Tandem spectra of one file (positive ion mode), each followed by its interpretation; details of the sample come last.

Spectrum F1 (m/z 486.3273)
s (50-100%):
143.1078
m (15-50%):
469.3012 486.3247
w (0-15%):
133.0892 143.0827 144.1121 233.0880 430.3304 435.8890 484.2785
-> Best ion formula, uncertain: C22H48NO10+. This ion alone may not settle the call. tR 4.3 min.

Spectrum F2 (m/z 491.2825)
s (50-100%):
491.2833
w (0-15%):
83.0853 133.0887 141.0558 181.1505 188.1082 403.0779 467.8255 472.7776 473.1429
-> Ion formula C22H44NaO10+; adduct and structure open. This ion alone may not settle the call. tR 4.3 min.

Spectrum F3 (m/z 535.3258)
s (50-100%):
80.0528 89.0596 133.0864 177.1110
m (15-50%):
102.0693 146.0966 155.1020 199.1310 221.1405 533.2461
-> Small ions: 146.0966 C10H12N+, 133.0864 C6H13O3+, 89.0596 C4H9O2+. Often a marker: 133.0864 (polyethylene glycol unit), 89.0596 (polyethylene glycol unit); isomers are possible. tR 3.9 min.

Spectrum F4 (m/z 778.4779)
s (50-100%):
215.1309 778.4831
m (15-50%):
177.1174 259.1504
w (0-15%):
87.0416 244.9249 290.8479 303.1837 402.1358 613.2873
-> Ion formula C35H72NO17+; adduct and structure open. A better scan would help confirm this. Confidence 0.97. tR 4.0 min.
Fragment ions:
- 215.1309 = C14H17NO+•
- 303.1837 = C18H25NO3+•
- 778.4831 = precursor

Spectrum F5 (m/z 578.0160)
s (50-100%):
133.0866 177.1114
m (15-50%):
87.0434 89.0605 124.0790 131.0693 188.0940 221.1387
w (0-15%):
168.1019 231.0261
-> Small ions: 133.0866 C6H13O3+, 89.0605 C4H9O2+, 87.0434 C4H7O2+. Often a marker: 133.0866 (polyethylene glycol unit), 89.0605 (polyethylene glycol unit); isomers are possible. tR 3.9 min.

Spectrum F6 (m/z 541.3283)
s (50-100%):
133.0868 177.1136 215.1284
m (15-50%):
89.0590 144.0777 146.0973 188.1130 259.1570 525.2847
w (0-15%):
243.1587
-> Small ions: 89.0590 C4H9O2+. Often a marker: 89.0590 (polyethylene glycol unit); isomers are possible. tR 3.9 min.

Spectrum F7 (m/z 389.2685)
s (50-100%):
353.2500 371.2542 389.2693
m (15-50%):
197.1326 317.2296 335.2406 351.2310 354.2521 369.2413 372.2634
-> Ion formula C24H37O4+; adduct and structure open. A better scan would help confirm this. tR 4.1 min.

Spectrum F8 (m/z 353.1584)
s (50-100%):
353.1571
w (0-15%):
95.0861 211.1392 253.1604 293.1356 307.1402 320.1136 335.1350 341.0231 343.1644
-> Best ion formula, uncertain: C16H26NaO7+. A better scan would help confirm this. tR 4.2 min.

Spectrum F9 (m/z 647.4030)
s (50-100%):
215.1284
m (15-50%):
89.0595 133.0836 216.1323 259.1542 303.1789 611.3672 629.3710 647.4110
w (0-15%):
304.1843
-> Small ions: 89.0595 C4H9O2+. Often a marker: 89.0595 (polyethylene glycol unit); isomers are possible. tR 3.9 min.

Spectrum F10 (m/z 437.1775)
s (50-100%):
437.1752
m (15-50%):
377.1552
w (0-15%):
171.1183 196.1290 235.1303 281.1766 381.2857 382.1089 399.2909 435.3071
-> Best ion formula, uncertain: C20H30NaO9+. tR 4.3 min.

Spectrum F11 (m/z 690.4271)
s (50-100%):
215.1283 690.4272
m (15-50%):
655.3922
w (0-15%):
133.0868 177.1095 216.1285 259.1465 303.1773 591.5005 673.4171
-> Ion C31H64NO15+, likely [M+NH4]+ of C31H60O15; structure open. A better scan would help confirm this. Confidence 0.81. tR 4.0 min.
Ranked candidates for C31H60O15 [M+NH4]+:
- O=C(O)CCCCCCCC(=O)OCCOCCOCCOCCOCCOCCOCCOCCOCCOCCOCCO (in silico): 0.16
- none of these: 0.84
Fragment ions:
- 215.1283 = C11H19O4+
- 259.1465 = C20H19+
- 655.3922 = C31H59O14+
- 690.4272 = precursor

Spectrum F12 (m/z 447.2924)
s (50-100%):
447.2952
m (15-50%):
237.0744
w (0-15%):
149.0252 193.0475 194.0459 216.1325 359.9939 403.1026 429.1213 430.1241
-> Ion formula C21H44NaO8+; adduct and structure open. This ion alone may not settle the call. tR 4.1 min.

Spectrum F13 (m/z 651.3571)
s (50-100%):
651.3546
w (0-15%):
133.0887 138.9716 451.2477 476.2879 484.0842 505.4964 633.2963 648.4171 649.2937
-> Best ion formula, uncertain: C29H56NaO14+. This ion alone may not settle the call. tR 3.9 min.

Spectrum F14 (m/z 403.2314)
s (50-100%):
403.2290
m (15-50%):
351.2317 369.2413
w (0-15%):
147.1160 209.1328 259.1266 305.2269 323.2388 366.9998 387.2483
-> Best ion formula, uncertain: C24H35O3S+. A better scan would help confirm this. tR 4.2 min.

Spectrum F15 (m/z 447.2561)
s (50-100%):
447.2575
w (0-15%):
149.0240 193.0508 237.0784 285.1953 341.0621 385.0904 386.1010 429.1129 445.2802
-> Best ion formula, uncertain: C20H40NaO9+. This ion alone may not settle the call. tR 4.2 min.

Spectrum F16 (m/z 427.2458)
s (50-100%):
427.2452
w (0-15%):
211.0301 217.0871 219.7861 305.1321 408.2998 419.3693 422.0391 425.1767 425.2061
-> Best ion formula, uncertain: C26H35O5+. A better scan would help confirm this. tR 4.1 min.

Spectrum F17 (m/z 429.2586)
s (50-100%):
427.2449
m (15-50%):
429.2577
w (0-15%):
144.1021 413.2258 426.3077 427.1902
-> Best ion formula, uncertain: C24H38NaO5+. This ion alone may not settle the call. tR 4.1 min.

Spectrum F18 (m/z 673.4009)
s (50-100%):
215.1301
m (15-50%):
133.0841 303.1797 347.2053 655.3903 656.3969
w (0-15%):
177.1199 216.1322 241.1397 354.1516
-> Best ion formula, uncertain: C31H61O15+. A better scan would help confirm this. Some main peaks are unassigned, so the spectrum may be mixed. tR 4.0 min.

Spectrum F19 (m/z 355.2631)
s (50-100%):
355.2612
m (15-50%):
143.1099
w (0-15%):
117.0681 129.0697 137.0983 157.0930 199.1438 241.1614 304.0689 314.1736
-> Best ion formula, uncertain: C24H35O2+. tR 4.1 min.

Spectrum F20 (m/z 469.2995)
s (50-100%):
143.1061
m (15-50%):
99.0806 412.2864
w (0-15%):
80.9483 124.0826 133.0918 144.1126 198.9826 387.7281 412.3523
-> Best ion formula, uncertain: C22H45O10+. A better scan would help confirm this. Some main peaks are unassigned, so the spectrum may be mixed. tR 4.3 min.

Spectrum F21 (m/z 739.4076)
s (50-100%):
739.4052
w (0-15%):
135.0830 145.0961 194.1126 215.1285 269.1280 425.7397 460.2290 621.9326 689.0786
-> Ion formula C33H64NaO16+; adduct and structure open. This ion alone may not settle the call. tR 4.0 min.

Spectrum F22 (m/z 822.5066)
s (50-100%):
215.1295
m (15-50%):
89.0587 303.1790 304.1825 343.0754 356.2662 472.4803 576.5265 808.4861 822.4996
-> Ion formula C37H76NO18+; adduct and structure open. A better scan would help confirm this. Confidence 0.90. tR 4.1 min.
Fragment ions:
- 89.0587 = C4H9O2+
- 215.1295 = C14H17NO+•
- 303.1790 = C15H27O6+
- 304.1825 = C22H24O+•
- 808.4861 = C36H74NO18+
- 822.4996 = precursor

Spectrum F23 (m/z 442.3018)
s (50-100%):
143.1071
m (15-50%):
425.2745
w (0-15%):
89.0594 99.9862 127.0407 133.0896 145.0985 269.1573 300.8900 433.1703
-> [M+NH4]+ of C20H40O9; best candidate, uncertain: CCCCCC(=O)OCCOCCOCCOCCOCCOCCOCCO. A better scan would help confirm this. Confidence 0.60. tR 4.2 min.
Ranked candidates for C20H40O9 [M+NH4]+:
- CCCCCC(=O)OCCOCCOCCOCCOCCOCCOCCO: 0.60
- none of these: 0.40
Fragment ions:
- 89.0594 = C4H9O2+
- 143.1071 = C8H15O2+
- 269.1573 = C11H25O7+
- 425.2745 = C20H41O9+

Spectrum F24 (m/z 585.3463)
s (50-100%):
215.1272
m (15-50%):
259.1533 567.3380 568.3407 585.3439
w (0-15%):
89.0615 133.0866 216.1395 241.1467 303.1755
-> Ion C27H53O13+, likely [M+H]+ of C27H52O13; structure open. A better scan would help confirm this. Confidence 0.77. tR 3.9 min.
Ranked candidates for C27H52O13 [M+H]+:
- C#CCOCCOCCOCCOCCOCCOCCOCCOCCOCCOCCOCCOCCO: 0.35
- none of these: 0.65
Fragment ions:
- 133.0866 = C6H13O3+
- 215.1272 = C11H19O4+
- 259.1533 = C13H23O5+
- 303.1755 = C22H23O+
- 567.3380 = C27H51O12+
- 585.3439 = precursor

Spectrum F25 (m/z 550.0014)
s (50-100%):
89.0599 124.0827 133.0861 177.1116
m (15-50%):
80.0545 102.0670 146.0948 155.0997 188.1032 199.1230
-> Small ions: 133.0861 C6H13O3+, 89.0599 C4H9O2+. Often a marker: 133.0861 (polyethylene glycol unit), 89.0599 (polyethylene glycol unit); isomers are possible. tR 3.9 min.

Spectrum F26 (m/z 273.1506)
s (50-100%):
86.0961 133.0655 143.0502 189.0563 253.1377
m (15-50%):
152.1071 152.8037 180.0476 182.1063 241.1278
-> No confident match or formula. tR 4.1 min.

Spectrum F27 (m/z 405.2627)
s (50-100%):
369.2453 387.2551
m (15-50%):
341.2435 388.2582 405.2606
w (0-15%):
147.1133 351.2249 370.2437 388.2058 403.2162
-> Ion formula C24H37O5+; adduct and structure open. A better scan would help confirm this. tR 4.0 min.

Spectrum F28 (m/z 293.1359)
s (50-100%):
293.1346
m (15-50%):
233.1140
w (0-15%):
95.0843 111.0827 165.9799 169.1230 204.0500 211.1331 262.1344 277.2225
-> Best ion formula, uncertain: C14H22NaO5+. tR 4.2 min.

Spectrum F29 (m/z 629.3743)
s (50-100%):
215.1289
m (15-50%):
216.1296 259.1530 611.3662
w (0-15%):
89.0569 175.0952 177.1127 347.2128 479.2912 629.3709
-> Best ion formula, uncertain: C29H57O14+. A better scan would help confirm this. tR 3.9 min.

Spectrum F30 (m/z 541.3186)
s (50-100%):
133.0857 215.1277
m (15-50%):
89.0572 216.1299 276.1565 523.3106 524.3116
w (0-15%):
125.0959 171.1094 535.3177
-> Ion C25H49O12+, likely [M+H]+ of C25H48O12; structure open. A better scan would help confirm this. Confidence 0.80. tR 3.8 min.
Ranked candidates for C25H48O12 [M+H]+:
- O=C(O)CCCCCCCC(=O)OCCOCCOCCOCCOCCOCCOCCOCCO (in silico): 0.14
- none of these: 0.86
Fragment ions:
- 125.0959 = C8H13O+
- 133.0857 = C6H13O3+
- 215.1277 = C11H19O4+
- 523.3106 = C25H47O11+

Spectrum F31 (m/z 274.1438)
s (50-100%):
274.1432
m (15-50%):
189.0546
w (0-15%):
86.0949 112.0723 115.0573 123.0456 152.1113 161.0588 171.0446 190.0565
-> Ion formula C16H20NO3+; adduct and structure open. A better scan would help confirm this. Confidence 0.96. tR 3.9 min.
Fragment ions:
- 161.0588 = C10H9O2+
- 171.0446 = C11H7O2+
- 189.0546 = C11H9O3+
- 274.1432 = precursor

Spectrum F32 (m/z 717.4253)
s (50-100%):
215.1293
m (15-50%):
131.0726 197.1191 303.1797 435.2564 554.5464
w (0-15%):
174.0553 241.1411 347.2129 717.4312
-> Ion formula C33H65O16+; adduct and structure open. A better scan would help confirm this. tR 4.0 min.

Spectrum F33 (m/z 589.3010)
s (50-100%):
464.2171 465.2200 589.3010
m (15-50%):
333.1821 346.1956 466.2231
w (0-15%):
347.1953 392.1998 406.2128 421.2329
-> Best ion formula, uncertain: C33H41N4O6+. Class: Tetrapyrroles and derivatives. A better scan would help confirm this. Confidence 0.84. tR 4.2 min.
Fragment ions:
- 346.1956 = C15H28N3O6+
- 347.1953 = C19H27N2O4+
- 392.1998 = C28H26NO+
- 406.2128 = C24H28N3O3+
- 421.2329 = C22H33N2O6+
- 464.2171 = C26H30N3O5+
- 589.3010 = precursor

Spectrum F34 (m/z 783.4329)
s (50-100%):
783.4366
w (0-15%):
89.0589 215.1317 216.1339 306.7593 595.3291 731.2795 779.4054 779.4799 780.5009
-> Best ion formula, uncertain: C35H68NaO17+. This ion alone may not settle the call. tR 4.0 min.

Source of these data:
Organism: Homo sapiens
Mass spectrometer: maXis
Study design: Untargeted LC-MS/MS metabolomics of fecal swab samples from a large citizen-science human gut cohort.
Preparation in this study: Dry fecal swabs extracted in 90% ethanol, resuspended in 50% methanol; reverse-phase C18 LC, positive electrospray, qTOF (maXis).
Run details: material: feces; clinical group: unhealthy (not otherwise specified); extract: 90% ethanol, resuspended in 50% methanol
Title: AmericanGut3K dataset
Keywords: Fecal
